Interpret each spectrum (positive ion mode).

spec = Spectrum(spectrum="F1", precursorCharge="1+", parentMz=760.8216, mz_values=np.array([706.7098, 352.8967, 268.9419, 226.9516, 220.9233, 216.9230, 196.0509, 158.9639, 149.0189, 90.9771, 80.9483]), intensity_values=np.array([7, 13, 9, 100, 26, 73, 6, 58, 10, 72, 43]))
Probably not a sample metabolite as such: salt cluster ion, C10H10O20ClNa12+. Confidence 0.74. Retention time: 486 s.

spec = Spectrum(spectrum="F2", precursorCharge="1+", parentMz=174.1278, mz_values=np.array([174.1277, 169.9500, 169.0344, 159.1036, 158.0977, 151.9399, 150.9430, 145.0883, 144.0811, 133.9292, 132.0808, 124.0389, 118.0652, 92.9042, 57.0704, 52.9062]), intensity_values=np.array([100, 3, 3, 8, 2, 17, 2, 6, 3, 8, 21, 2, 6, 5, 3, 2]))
Likely 2,2,4-Trimethyl-1,2-dihydroquinoline, CC1=CC(C)(C)Nc2ccccc21 (C12H15N, [M+H]+). Confidence 0.81. Retention time: 487 s.
Candidates for C12H15N [M+H]+, with the chance of each: 2,2,4-Trimethyl-1,2-dihydroquinoline, CC1=CC(C)(C)Nc2ccccc21, p=0.81; something else, p=0.19
Peak assignments: 174.1277: C12H16N+ precursor; 159.1036: C11H13N+•; 145.0883: C10H11N+•; 144.0811: C10H10N+ (loss of C2H6); 132.0808: C9H10N+ (loss of C3H6); 118.0652: C8H8N+ (loss of C4H8); 57.0704: C4H9+

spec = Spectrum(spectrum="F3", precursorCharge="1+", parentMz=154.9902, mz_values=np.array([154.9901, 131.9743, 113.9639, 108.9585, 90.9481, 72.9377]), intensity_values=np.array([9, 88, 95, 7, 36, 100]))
Reads as inorganic or metal-containing ion. Confidence 0.80. Retention time: 488 s.

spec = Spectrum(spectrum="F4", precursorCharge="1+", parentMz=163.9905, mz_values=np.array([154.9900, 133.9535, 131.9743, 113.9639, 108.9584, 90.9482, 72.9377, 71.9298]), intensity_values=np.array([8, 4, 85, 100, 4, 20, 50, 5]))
Reads as inorganic or metal-containing ion. Confidence 0.80. Retention time: 488 s.

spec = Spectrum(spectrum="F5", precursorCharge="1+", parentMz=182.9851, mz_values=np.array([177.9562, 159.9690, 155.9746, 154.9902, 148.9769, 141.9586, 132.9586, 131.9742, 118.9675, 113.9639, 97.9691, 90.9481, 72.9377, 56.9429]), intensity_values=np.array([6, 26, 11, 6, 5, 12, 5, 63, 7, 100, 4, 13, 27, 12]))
Reads as inorganic or metal-containing ion. Confidence 0.80. Retention time: 488 s.

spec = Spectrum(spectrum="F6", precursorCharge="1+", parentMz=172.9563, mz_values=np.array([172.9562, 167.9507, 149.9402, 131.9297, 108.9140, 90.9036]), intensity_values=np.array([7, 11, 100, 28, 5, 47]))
Reads as inorganic or metal-containing ion. Confidence 0.80. Retention time: 488 s.

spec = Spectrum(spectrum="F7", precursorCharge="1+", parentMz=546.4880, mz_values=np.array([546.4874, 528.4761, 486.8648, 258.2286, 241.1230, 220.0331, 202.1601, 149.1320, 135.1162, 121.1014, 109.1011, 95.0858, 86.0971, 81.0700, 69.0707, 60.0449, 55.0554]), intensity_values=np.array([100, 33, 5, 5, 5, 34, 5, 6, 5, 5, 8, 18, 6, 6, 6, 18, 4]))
Tentative composition C35H64NO3+. Confidence 0.74. Retention time: 490 s.
Candidates for C35H60O3 [M+NH4]+, with the chance of each: CCCCCCCOC(=O)OC1CCC2(C)C(=CCC3C2CCC2(C)C(C(C)CCCC(C)C)CCC32)C1, p=0.30; something else, p=0.70
Peak assignments: 546.4874: C35H64NO3+ precursor; 528.4761: C35H62NO2+ (loss of H2O); 149.1320: C11H17+; 135.1162: C10H15+; 121.1014: C9H13+; 109.1011: C8H13+; 95.0858: C7H11+; 86.0971: C5H12N+; 81.0700: C6H9+; 69.0707: C5H9+; 60.0449: C2H6NO+

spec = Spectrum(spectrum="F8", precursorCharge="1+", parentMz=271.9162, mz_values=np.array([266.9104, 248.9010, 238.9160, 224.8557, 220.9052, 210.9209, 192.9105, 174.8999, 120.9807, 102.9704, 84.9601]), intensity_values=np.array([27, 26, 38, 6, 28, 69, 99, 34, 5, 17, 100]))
Reads as inorganic or metal-containing ion. Confidence 0.80. Retention time: 491 s.

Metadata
Source: Bacillus subtilis
Acquired on: Q Exactive HF
Preparation in this study: Bacterial cultures with pooled xenobiotics sampled at several time points; LC-MS/MS on a Q Exactive HF.
Time: time point 3
Treatment: control (no xenobiotics)
Method: Q Exactive HF
Data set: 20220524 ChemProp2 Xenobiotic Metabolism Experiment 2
